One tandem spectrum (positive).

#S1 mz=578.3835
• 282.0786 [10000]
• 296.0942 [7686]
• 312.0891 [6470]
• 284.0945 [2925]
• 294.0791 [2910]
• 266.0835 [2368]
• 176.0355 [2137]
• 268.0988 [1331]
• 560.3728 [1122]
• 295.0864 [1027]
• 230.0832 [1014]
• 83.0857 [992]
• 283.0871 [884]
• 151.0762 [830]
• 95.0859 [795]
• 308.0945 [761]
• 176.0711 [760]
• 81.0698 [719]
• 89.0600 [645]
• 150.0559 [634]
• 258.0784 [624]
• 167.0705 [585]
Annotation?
Precursor loses H2O to 560.3728. Fragments with one fitting formula: 167.0705 C9H11O3+, 95.0859 C7H11+, 89.0600 C4H9O2+, 83.0857 C6H11+, 81.0698 C6H9+. Elutes at 16.6 min.

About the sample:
Source: Piper
Acquired on: Orbitrap ID-X
Preparation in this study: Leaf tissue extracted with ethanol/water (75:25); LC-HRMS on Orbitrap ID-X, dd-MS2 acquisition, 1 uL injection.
Material: leaf
Extract: ethanol/water 75:25
Method: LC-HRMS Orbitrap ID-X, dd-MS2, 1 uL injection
Data set: Piper Plants LC-HRMS Screening
Tags: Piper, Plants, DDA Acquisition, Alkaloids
